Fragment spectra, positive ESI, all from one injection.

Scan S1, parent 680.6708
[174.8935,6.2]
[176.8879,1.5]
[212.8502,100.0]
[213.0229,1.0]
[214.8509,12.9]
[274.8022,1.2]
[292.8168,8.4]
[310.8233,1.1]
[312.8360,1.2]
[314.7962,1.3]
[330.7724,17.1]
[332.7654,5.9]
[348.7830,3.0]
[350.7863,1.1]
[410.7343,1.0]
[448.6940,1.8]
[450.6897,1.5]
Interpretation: Likely inorganic or metal-containing ion. Confidence 0.80. tR 2.3 min.

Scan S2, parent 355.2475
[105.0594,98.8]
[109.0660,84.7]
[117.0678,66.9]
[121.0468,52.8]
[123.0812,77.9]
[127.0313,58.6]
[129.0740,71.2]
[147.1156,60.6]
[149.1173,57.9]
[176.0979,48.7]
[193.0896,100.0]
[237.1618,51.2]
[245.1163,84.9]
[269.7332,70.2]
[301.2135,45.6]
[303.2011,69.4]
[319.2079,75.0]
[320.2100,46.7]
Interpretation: Tentative composition C20H35O5+. Much of the strong signal is not assigned to this ion. tR 27.3 min.

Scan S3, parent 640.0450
[100.9235,3.2]
[136.0605,100.0] C4H10NO4+
[136.1297,2.5]
[138.1483,2.1]
[139.0843,12.0] C5H9N5+•
[143.9587,2.0]
[159.1275,2.0]
[221.7563,1.9]
[232.0789,5.8]
[233.0846,5.0]
[272.8245,8.1]
[411.3019,1.9]
[429.7591,3.6]
[429.8375,1.9]
[433.8792,3.6]
[507.9930,16.5]
[529.5924,2.8]
[554.2659,3.6]
Interpretation: Tentative composition C15H25N5O17P3+. Likely class: Purine nucleotides. Confidence 0.79. tR 11.3 min.
Chance of each structure for C15H24N5O17P3 [M+H]+: 0.13 ADP-ribose 1''-phosphate, Nc1ncnc2c1ncn2C1OC(COP(=O)(O)OP(=O)(O)OCC2OC(OP(=O)(O)O)C(O)C2O)C(O)C1O | 0.08 ADP-ribose 2'-phosphate, Nc1ncnc2c1ncn2C1OC(COP(=O)(O)OP(=O)(O)OC2OC(CO)C(O)C2O)C(O)C1OP(=O)(O)O | 0.05 Nc1ncnc2c1ncn2C1OC(COP(=O)(OCC(O)C(O)C(C=O)OP(=O)(O)O)OP(=O)(O)O)C(O)C1O | 0.04 Nc1ncnc2c1ncn2C1OC(COP(=O)(O)OP(=O)(O)OCC2OC(O)C(O)C2O)C(O)C1OP(=O)(O)O | 0.03 Nc1ncnc2c1ncn2C1OC(COP(=O)(O)OP(=O)(O)OCC(O)C(O)C(O)C=O)C(O)C1OP(=O)(O)O | 0.67 none of these

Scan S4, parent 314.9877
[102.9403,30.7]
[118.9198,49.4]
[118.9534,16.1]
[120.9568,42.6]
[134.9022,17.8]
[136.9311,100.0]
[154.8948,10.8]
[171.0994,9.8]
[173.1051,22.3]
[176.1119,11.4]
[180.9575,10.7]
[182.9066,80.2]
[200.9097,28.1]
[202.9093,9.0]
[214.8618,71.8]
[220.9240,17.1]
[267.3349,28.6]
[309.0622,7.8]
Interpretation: Likely inorganic or metal-containing ion. Confidence 0.65. tR 2.5 min.

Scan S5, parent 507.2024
[108.0692,12.9]
[136.0571,8.8]
[240.1034,11.1]
[255.1272,11.5] C11H19N4OS+
[269.1472,11.0]
[283.1160,27.1]
[284.1218,31.2] C16H18N3S+
[285.1334,18.6]
[299.1220,9.2] C17H19N2OS+
[308.1289,7.5]
[311.1466,28.0]
[312.1580,100.0]
[313.1578,23.3] C15H25N2O3S+
[314.1532,8.1] C14H24N3O3S+
[331.0893,9.9] C20H15N2OS+
[359.1090,7.4]
[377.1262,54.1]
[393.1105,9.0]
Interpretation: Ion C22H31N6O6S+, likely [M+H]+ of C22H30N6O6S; structure open. Likely class: Benzene and substituted derivatives. Confidence 0.74. tR 19.2 min.
Chance of each structure for C22H30N6O6S [M+H]+: 0.17 CCCc1nc(C)c2c(=O)[nH]c(-c3cc(S(=O)(=O)NCCNC(=O)C(C)O)ccc3OCC)nn12 (in silico) | 0.05 CCCc1nc(C)c2c(=O)[nH]c(-c3cc(S(=O)(=O)N(C)CC(=O)N(C)OC)ccc3OCC)nn12 | 0.78 none of these

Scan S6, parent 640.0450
[136.0622,100.0] C5H6N5+
[136.1618,1.0]
[137.0632,10.1]
[280.9896,1.3]
[313.0674,1.6]
[416.1789,10.1]
[416.4243,1.6]
[416.4572,1.3]
[428.0289,2.8]
Interpretation: [M+H]+ of C15H24N5O17P3; a weak lead is Nc1ncnc2c1ncn2C1OC(COP(=O)(O)OP(=O)(O)OCC(O)C(O)C(O)C=O)C(O)C1OP(=O)(O)O or something close to it. Likely class: Purine nucleotides. Confidence 0.52. tR 4.5 min.
Chance of each structure for C15H24N5O17P3 [M+H]+: 0.07 Nc1ncnc2c1ncn2C1OC(COP(=O)(O)OP(=O)(O)OCC(O)C(O)C(O)C=O)C(O)C1OP(=O)(O)O | 0.05 Nc1ncnc2c1ncn2C1OC(COP(=O)(O)OP(=O)(O)OCC2OC(O)C(O)C2O)C(O)C1OP(=O)(O)O | 0.03 ADP-ribose 2'-phosphate, Nc1ncnc2c1ncn2C1OC(COP(=O)(O)OP(=O)(O)OC2OC(CO)C(O)C2O)C(O)C1OP(=O)(O)O | 0.85 none of these

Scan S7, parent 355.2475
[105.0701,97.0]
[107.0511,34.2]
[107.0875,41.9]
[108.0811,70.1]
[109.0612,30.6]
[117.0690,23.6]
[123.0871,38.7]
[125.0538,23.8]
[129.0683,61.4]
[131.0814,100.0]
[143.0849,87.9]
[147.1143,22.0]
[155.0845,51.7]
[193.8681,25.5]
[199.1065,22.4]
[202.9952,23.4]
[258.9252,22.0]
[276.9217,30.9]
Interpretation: Tentative composition C20H35O5+. Much of the strong signal is not assigned to this ion. tR 29.0 min.

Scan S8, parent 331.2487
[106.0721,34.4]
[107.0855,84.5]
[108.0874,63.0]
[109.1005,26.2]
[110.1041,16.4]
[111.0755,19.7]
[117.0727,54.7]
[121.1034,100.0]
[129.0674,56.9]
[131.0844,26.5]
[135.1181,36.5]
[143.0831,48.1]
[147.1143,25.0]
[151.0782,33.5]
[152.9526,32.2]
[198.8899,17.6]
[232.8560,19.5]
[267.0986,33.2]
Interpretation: Tentative composition C18H35O5+. This scan alone may not settle the call. Much of the strong signal is not assigned to this ion. tR 23.0 min.

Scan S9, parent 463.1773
[122.0826,6.7]
[133.0525,5.9]
[147.0430,7.4]
[169.0646,5.8]
[183.0908,10.1]
[255.0818,8.9]
[255.1255,12.4]
[268.1321,5.6]
[269.1002,5.9]
[269.1404,7.0]
[282.1122,13.8]
[283.1195,100.0] C15H15N4O2+
[284.1219,32.5]
[299.1076,22.5] C14H15N6S+
[311.1542,27.3] C14H23N4O2S+
[312.1578,8.3]
[313.1733,5.6]
[393.1197,10.8]
Interpretation: Ion C20H27N6O5S+, likely [M+H]+ of C20H26N6O5S; structure open. Confidence 0.74. tR 21.1 min.
Chance of each structure for C20H26N6O5S [M+H]+: 0.11 CCCc1nc(C)c2c(=O)[nH]c(-c3cc(S(=O)(=O)NCCNC=O)ccc3OCC)nn12 (in silico) | 0.89 none of these

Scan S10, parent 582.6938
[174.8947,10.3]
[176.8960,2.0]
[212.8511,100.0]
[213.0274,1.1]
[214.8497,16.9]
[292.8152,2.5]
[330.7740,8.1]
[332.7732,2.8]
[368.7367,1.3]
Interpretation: Likely inorganic or metal-containing ion. Confidence 0.80. tR 2.1 min.

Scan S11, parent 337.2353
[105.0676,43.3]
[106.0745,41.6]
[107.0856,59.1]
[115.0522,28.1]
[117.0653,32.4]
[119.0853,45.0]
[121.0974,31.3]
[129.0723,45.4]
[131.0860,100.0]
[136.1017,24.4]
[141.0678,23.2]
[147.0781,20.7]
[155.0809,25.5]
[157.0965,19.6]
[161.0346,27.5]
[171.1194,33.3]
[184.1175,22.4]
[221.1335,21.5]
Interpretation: Tentative composition C20H33O4+. Much of the strong signal is not assigned to this ion. tR 34.5 min.

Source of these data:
Sample origin: Homo sapiens
Mass spectrometer: 6530 QTOF
This injection: time: 4 h
Study: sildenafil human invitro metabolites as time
